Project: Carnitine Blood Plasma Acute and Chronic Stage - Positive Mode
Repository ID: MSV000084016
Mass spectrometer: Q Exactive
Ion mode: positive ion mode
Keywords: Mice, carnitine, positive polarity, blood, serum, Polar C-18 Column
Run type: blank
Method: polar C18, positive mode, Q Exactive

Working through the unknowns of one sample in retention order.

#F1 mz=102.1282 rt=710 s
56.0502;3.1,
57.0706;1.5 <C4H9+>,
58.0659;10.1 <C3H8N+>,
59.0611;1.9,
59.0736;1.7,
60.0450;0.8,
60.0581;0.5,
60.0645;1.3,
72.0814;3.6 <C4H10N+>,
74.0970;20.2 <C4H12N+>,
85.0287;0.9,
87.0683;0.6,
102.1281;100.0 <C6H16N+ (precursor)>
Best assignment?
Likely Triethylamine, CCN(CC)CC (C6H15N, [M+H]+). Class: Organonitrogen compounds.
Possible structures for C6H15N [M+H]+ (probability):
  Triethylamine, CCN(CC)CC, p=0.76
  not listed, p=0.24

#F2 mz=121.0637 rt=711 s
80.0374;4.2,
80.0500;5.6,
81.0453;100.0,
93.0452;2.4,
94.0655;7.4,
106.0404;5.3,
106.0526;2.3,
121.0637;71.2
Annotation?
Fragments with one fitting formula: 106.0404 C5H4N3+, 81.0453 C4H5N2+, 80.0500 C5H6N+.

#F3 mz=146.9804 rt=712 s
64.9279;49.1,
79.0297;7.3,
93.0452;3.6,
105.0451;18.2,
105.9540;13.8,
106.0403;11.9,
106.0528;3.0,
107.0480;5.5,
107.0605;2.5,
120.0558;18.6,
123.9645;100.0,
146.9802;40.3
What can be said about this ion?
Probably not a sample metabolite as such: magnesium adduct ion, MgC2H4N2O2Cl+.

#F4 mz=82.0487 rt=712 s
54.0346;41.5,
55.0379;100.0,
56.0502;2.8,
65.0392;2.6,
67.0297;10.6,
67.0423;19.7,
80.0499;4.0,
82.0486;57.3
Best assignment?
Neutral losses: HCN to 55.0379.

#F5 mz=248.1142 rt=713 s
59.0613;4.0,
68.0501;15.4 <C4H6N+>,
69.0456;3.6,
84.0816;3.4,
93.0453;4.0,
95.0607;31.4 <C5H7N2+>,
97.0765;4.2 <C5H9N2+>,
110.0716;12.3 <C5H8N3+>,
111.0919;4.2 <C6H11N2+>,
112.0873;7.3 <C5H10N3+>,
120.0557;13.1 <C6H6N3+>,
124.0871;17.4 <C6H10N3+>,
125.0909;4.0,
136.0868;3.8,
137.0823;78.9 <C6H9N4+>,
161.0822;100.0 <C8H9N4+>,
165.0769;11.7 <C7H9N4O+>,
179.0927;66.7 <C8H11N4O+>,
202.1090;20.4 <C10H12N5+>,
207.0867;23.1,
220.1190;35.1 <C10H14N5O+>,
248.1127;4.2 <C11H14N5O2+ (precursor)>
What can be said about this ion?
Best ion formula, uncertain: C11H14N5O2+.

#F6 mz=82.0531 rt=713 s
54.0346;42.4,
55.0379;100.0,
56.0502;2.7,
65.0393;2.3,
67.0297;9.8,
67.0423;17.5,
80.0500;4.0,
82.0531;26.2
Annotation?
Fragments with one fitting formula: 67.0297 C3H3N2+, 54.0346 C3H4N+.

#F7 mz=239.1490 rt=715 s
81.0704;5.8 <C6H9+>,
89.0602;100.0 <C4H9O2+ from *CCOCCO>,
95.0858;5.3 <C7H11+>,
109.1019;5.5 <C8H13+>,
120.0559;5.0,
121.8376;5.0,
133.0860;40.2 <C6H13O3+ from *CCOCCOCCO>,
198.0772;6.3,
211.8783;4.7,
212.0913;8.2,
239.1493;17.6 <C10H23O6+ (precursor)>
Which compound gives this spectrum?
Likely pentaethylene glycol, OCCOCCOCCOCCOCCO (C10H22O6, [M+H]+). Class: Organooxygen compounds.
Possible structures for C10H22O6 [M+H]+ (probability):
  pentaethylene glycol, OCCOCCOCCOCCOCCO, p=0.88
  not listed, p=0.12

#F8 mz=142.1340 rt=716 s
56.0503;42.5 <C3H6N+>,
57.0455;15.0 <C2H5N2+>,
58.0658;14.9 <C3H8N+>,
59.0611;46.1 <C2H7N2+>,
59.9309;41.7,
60.0451;17.4,
70.0657;35.3 <C4H8N+>,
72.0813;20.6 <C4H10N+>,
83.0610;28.2 <C4H7N2+>,
84.0813;82.2 <C5H10N+>,
97.0763;21.4 <C5H9N2+>,
98.0717;13.8 <C4H8N3+>,
100.0508;82.6,
100.0872;41.6 <C4H10N3+>,
100.1119;13.3 <C6H14N+>,
100.9572;18.7,
111.0917;24.6 <C6H11N2+>,
112.0871;29.1 <C5H10N3+>,
113.9636;16.0,
118.9675;100.0,
125.1075;56.8 <C7H13N2+>,
142.1339;54.5 <C7H16N3+ (precursor)>
What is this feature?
The ion is C7H16N3+.

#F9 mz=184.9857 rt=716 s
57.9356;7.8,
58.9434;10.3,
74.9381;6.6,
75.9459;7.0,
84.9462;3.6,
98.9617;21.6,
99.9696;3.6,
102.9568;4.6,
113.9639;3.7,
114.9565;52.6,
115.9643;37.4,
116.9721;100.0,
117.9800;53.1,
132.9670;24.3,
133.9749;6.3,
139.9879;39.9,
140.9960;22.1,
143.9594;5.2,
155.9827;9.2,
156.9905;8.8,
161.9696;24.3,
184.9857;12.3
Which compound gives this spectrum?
Likely inorganic or metal-containing ion.

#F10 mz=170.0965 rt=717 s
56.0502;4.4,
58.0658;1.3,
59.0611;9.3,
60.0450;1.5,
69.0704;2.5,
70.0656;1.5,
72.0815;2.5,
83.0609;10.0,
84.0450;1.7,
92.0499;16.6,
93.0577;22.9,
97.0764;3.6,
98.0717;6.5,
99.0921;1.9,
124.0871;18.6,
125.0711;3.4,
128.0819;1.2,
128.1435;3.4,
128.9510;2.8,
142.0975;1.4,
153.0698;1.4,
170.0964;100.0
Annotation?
The ion is C12H12N+.

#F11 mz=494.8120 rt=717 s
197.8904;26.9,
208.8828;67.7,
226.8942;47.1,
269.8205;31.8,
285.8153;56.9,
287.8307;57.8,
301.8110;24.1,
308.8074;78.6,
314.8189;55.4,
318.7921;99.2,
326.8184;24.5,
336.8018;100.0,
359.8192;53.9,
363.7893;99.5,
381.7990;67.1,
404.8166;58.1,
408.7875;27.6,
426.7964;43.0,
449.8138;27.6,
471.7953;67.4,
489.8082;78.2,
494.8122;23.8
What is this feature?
Likely inorganic or metal-containing ion.

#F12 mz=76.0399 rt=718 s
58.0295;13.6 <C2H4NO+>,
58.0658;2.3,
59.0373;92.3,
76.0399;100.0 <C2H6NO2+ (precursor)>
Identity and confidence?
Best ion formula, uncertain: C2H6NO2+.
Possible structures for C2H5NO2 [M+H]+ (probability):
  N,N-dihydroxyethenamine, C=CN(O)O, p=0.11
  Glycine, NCC(=O)O, p=0.08
  Nitroethane, CC[N+](=O)[O-], p=0.06
  2-hydroxyacetamide, NC(=O)CO, p=0.05
  Acetohydroxamic acid, CC(=O)NO, p=0.04
  not listed, p=0.66

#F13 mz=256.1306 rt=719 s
57.0707;8.0 <C4H9+>,
69.0707;6.5 <C5H9+>,
81.0701;8.3 <C6H9+>,
89.0602;40.5,
91.1189;5.9,
110.0717;16.0 <C5H8N3+>,
122.0718;10.7 <C6H8N3+>,
134.0718;6.4 <C7H8N3+>,
135.0665;11.7 <C6H7N4+>,
147.0668;7.4 <C7H7N4+>,
149.0813;7.1,
173.0823;11.4 <C9H9N4+>,
174.0773;14.7 <C8H8N5+>,
182.0073;7.5,
187.0979;7.8 <C10H11N4+>,
188.0926;10.3,
211.1432;7.3,
214.1094;11.6 <C11H12N5+>,
215.1036;14.7,
229.1200;7.5 <C11H13N6+>,
239.1483;25.8,
256.1324;100.0 <C12H14N7+ (precursor)>
Which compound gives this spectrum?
Best ion formula, uncertain: C12H14N7+. This scan alone may not settle the call.

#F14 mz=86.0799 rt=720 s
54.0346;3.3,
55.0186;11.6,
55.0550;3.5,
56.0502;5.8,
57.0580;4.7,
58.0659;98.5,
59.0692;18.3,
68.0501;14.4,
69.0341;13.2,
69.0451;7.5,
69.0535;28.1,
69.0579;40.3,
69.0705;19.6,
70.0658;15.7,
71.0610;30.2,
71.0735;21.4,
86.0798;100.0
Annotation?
Neutral losses: NH3 to 69.0535.

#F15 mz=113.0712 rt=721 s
54.0346;16.8 <C3H4N+>,
56.0502;3.7,
58.0658;4.1 <C3H8N+>,
59.0611;2.5,
60.0451;9.3 <C2H6NO+>,
68.0501;3.7,
69.0341;3.7,
70.0293;2.0,
70.0658;33.2 <C4H8N+>,
71.0609;3.9,
71.0691;2.6,
72.0450;3.8,
72.0814;5.7,
81.0578;3.2,
83.0609;100.0 <C4H7N2+>,
86.0605;4.4 <C4H8NO+>,
95.0607;6.0 <C5H7N2+>,
96.0812;38.0,
113.0712;15.9 <C5H9N2O+ (precursor)>
Best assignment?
Likely formula C5H8N2O ([M+H]+, ion C5H9N2O+).

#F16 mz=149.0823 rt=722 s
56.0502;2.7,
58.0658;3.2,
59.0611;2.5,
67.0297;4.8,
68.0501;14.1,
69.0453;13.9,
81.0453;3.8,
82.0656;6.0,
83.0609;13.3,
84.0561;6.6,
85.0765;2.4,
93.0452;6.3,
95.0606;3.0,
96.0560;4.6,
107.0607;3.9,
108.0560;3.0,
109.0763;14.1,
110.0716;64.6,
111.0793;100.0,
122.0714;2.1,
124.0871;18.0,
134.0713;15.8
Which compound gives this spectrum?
Best ion formula, uncertain: C7H9N4+.

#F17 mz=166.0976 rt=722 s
59.0611;2.7,
67.0297;4.1 <C3H3N2+>,
83.0610;7.1 <C4H7N2+>,
84.0449;5.9 <C4H6NO+>,
107.0607;6.1 <C6H7N2+>,
123.0919;2.9,
124.0871;100.0 <C6H10N3+>,
125.0714;7.8 <C6H9N2O+>,
125.0823;29.7,
142.9672;3.3,
148.0869;4.4 <C8H10N3+>,
149.0708;3.9,
149.0822;6.3,
166.0972;48.3 <C8H12N3O+ (precursor)>
Which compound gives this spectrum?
Likely formula C8H11N3O ([M+H]+, ion C8H12N3O+).
Possible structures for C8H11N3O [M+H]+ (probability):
  N-(2,5-dimethylpyrimidin-4-yl)acetamide, CC(=O)Nc1nc(C)ncc1C (in silico), p=0.09
  CC(=O)Nc1cnc(C)nc1C (in silico), p=0.04
  CC(=O)Nc1nc(C)cnc1C (in silico), p=0.04
  not listed, p=0.83

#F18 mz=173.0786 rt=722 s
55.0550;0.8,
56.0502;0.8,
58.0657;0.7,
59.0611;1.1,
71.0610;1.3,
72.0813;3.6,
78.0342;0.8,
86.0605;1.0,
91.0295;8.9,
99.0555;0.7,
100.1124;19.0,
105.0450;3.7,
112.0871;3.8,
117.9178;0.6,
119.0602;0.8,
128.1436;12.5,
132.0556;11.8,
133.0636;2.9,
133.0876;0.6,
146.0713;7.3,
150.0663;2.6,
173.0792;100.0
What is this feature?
Fragments with one fitting formula: 112.0871 C5H10N3+, 105.0450 C6H5N2+, 91.0295 C5H3N2+, 71.0610 C3H7N2+.

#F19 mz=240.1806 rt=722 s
55.0549;6.0 <C4H7+>,
69.0704;5.4 <C5H9+>,
73.0290;2.6,
73.8844;2.3,
83.0860;4.1 <C6H11+>,
89.0602;53.8 <C4H9O2+>,
94.0656;12.0,
100.1125;5.0,
111.1172;2.8,
119.0602;20.4,
122.0971;3.0,
133.0865;23.0,
134.0903;2.9,
147.0919;12.1,
177.1126;2.9,
195.1229;100.0 <C8H19O5+>,
198.2220;5.3,
199.0982;4.0,
234.1406;2.4
Annotation?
Likely formula C10H22O5 ([M+NH4]+, ion C10H26NO5+). Class: Organooxygen compounds. This scan alone may not settle the call.
Possible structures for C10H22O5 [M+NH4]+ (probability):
  3,6,9,12-Tetraoxatetradecan-1-ol, CCOCCOCCOCCOCCO, p=0.46
  not listed, p=0.54

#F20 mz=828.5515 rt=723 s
67.0549;17.4 <C5H7+>,
69.0705;5.3 <C5H9+>,
71.0736;22.5,
71.0862;10.7 <C5H11+>,
79.0548;14.7 <C6H7+>,
81.0705;12.5 <C6H9+>,
83.0862;4.1 <C6H11+>,
85.1016;4.6 <C6H13+>,
86.0969;100.0 <C5H12N+>,
91.0547;24.0 <C7H7+>,
93.0703;9.7 <C7H9+>,
95.0859;12.5 <C7H11+>,
105.0703;9.3 <C8H9+>,
109.1014;4.1 <C8H13+>,
117.0701;6.6 <C9H9+>,
119.0857;4.6 <C9H11+>,
131.0857;7.1 <C10H11+>,
146.9818;79.0 <C2H5NaO4P+>,
623.4988;6.4,
645.4847;84.0,
769.4763;42.6,
828.5508;21.1 <C46H80NNaO8P+ (precursor)>
Which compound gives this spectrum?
Likely formula C46H80NO8P ([M+Na]+, ion C46H80NNaO8P+). Class: Glycerophospholipids.

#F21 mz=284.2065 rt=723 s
57.0706;3.3,
60.0815;10.7,
73.0292;2.8,
89.0601;40.6 <C4H9O2+>,
133.0859;26.6 <C6H13O3+>,
147.9982;19.2,
151.0964;2.6,
177.1126;6.4,
239.1487;100.0 <C10H23O6+>
Identity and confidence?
Likely formula C12H26O6 ([M+NH4]+, ion C12H30NO6+). Class: Organooxygen compounds.
Possible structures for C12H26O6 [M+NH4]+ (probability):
  3,6,9,12,15-Pentaoxaheptadecan-1-ol, CCOCCOCCOCCOCCOCCO, p=0.32
  not listed, p=0.68

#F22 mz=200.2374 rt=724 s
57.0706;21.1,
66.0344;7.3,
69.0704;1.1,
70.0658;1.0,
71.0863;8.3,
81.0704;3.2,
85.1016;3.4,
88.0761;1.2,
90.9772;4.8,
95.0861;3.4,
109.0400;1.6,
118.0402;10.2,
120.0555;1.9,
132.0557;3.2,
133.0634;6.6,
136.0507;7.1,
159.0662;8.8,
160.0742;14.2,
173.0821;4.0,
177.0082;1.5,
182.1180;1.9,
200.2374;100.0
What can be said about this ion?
The ion is C13H30N+.
